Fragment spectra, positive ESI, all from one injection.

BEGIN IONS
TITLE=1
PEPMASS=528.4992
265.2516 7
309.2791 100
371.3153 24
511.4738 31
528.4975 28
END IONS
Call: Mass differences fit NH3 to 511.4738. Peaks explained: 511.4738 C32H63O4+, 371.3153 C22H43O4+, 265.2516 C18H33O+. Ion C32H66NO4+, likely [M+NH4]+ of C32H62O4; structure open. Some main peaks are unassigned, so the spectrum may be mixed. RT 7.6 min.

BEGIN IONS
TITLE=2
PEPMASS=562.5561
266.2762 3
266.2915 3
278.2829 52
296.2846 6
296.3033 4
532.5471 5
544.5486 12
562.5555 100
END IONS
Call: A weak lead: Cer 37:1;O2, C37H73NO3, [M+H-H2O]+. This ion alone may not settle the call. RT 7.6 min.

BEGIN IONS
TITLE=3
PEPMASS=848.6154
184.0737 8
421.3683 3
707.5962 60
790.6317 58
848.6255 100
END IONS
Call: Mass differences fit C2H8NO4P to 707.5962. Best ion formula, uncertain: C49H87NO8P+. RT 7.6 min.

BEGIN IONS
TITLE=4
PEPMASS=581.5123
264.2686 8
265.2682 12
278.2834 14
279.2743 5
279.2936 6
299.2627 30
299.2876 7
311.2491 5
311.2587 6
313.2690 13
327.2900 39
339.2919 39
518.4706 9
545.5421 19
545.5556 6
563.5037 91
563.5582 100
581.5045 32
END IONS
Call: Best ion formula, uncertain: C36H69O5+. RT 7.7 min.

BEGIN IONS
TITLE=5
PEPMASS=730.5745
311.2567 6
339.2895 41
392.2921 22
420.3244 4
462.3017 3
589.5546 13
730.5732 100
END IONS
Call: Mass differences fit C2H8NO4P to 589.5546. A weak lead: PE O-36:2, C41H80NO7P, [M+H]+. RT 7.7 min.

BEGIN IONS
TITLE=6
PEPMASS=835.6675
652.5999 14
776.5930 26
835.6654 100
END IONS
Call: Mass differences fit C3H9N to 776.5930. Likely the lipid SM 42:2;O2 (C47H93N2O6P, [M+Na]+). RT 7.7 min.

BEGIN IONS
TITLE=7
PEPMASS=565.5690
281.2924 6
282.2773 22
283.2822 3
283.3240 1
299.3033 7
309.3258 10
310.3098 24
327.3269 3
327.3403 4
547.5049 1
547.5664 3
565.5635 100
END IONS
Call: Composition C36H73N2O2+; not identified further. A better scan would help confirm this. RT 7.7 min.

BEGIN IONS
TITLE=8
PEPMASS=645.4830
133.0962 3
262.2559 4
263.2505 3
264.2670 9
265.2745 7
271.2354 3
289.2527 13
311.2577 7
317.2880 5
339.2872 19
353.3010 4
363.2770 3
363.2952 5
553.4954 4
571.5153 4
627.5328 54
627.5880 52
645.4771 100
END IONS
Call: Best ion formula, uncertain: C36H70O7P+. RT 7.8 min.

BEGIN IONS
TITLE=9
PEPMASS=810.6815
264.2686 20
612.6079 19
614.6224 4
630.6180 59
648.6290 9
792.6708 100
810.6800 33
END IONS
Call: Mass differences fit H2O to 792.6708, C6H12O6 to 630.6180. A weak lead: HexCer 42:2;O2, C48H91NO8, [M+H]+. RT 7.9 min.

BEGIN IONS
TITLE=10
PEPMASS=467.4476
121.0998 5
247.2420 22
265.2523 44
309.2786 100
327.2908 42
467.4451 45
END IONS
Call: Best ion formula, uncertain: C30H59O3+. RT 7.9 min.

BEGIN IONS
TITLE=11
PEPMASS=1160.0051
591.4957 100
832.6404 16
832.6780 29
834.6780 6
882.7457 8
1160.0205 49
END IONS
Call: Composition C70H136NaO10+; not identified further. This ion alone may not settle the call. RT 7.9 min.

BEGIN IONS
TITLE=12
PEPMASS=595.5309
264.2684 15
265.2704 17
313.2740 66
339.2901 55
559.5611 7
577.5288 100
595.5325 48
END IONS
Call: Composition C37H71O5+; not identified further. A better scan would help confirm this. RT 8.0 min.

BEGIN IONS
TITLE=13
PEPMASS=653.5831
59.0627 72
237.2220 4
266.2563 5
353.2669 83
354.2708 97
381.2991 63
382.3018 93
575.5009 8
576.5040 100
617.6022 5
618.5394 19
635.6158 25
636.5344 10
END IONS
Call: Composition C39H77N2O5+; not identified further. This ion alone may not settle the call. RT 8.0 min.

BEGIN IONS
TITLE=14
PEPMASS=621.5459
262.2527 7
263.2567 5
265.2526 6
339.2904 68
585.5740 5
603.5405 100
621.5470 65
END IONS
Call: Composition C39H73O5+; not identified further. This ion alone may not settle the call. RT 8.1 min.

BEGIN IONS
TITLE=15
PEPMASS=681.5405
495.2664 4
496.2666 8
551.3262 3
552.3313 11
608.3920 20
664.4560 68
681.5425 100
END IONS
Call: Composition C42H74NaO5+; not identified further. This ion alone may not settle the call. RT 8.1 min.

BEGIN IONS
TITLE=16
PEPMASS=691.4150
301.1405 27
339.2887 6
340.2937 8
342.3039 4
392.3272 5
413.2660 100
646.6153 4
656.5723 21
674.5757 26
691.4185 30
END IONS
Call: Ion C40H60NaO8+, likely [M+Na]+ of C40H60O8; structure open. RT 8.2 min.
Ranked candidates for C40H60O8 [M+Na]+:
18% CCC(C)C(=O)c1c(O)c(CC=C(C)C)c(O)c(C(CCCCC(C)C)c2c(O)c(CC=C(C)C)c(O)c(C(O)C(C)CC)c2O)c1O (in silico)
82% something else

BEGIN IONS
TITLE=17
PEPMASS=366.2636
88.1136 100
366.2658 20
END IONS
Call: Best ion formula, uncertain: C21H36NO4+. A better scan would help confirm this. RT 8.2 min.

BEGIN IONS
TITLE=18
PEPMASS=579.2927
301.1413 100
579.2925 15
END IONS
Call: Best ion formula, uncertain: C32H44NaO8+. A better scan would help confirm this. RT 8.2 min.

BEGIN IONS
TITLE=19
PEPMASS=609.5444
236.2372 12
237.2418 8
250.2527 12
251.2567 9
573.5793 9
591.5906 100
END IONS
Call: Best ion formula, uncertain: C38H73O5+. Some main peaks are unassigned, so the spectrum may be mixed. RT 8.3 min.

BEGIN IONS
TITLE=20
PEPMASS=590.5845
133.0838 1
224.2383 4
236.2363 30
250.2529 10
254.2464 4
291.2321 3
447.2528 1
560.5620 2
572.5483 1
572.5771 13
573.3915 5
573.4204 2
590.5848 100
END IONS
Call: A weak lead: Cer 39:1;O2, C39H77NO3, [M+H-H2O]+. RT 8.3 min.

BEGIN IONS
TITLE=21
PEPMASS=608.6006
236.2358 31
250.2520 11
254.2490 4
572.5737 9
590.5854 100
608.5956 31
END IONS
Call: A weak lead: Cer 39:1;O2, C39H77NO3, [M+H]+. RT 8.3 min.

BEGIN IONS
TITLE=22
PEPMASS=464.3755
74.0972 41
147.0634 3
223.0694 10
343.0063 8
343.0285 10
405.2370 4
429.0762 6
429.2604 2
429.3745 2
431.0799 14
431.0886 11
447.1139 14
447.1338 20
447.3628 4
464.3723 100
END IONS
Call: Best ion formula, uncertain: C28H50NO4+. A better scan would help confirm this. RT 8.3 min.

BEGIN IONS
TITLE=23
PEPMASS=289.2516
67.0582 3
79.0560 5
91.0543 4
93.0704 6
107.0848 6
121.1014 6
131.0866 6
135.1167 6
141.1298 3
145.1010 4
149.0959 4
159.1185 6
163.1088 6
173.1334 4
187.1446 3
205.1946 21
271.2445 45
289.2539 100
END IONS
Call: Composition C20H33O+; not identified further. A better scan would help confirm this. RT 8.4 min.

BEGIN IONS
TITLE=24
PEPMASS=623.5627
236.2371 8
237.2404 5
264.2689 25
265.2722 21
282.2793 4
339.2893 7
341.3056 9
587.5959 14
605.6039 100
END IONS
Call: Composition C39H75O5+; not identified further. Some main peaks are unassigned, so the spectrum may be mixed. RT 8.5 min.

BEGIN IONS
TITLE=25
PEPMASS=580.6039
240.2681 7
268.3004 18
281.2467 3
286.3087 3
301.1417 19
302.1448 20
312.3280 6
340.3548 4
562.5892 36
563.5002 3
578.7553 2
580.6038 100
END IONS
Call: Best ion formula, uncertain: C38H78NO2+. A better scan would help confirm this. RT 8.5 min.
Ranked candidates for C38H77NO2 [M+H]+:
18% N-(1-hydroxyoctadecan-2-yl)icosanamide, CCCCCCCCCCCCCCCCCCCC(=O)NC(CO)CCCCCCCCCCCCCCCC
5% N-[(2S,3R)-3-hydroxyoctadecan-2-yl]icosanamide, CCCCCCCCCCCCCCCCCCCC(=O)NC(C)C(O)CCCCCCCCCCCCCCC
77% something else

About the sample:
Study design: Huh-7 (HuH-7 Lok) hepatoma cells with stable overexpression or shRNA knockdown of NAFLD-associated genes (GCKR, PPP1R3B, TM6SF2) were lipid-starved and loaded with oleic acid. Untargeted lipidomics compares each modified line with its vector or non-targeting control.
Run details: run type: pooled QC; method: positive mode QTOF lipidomics
Data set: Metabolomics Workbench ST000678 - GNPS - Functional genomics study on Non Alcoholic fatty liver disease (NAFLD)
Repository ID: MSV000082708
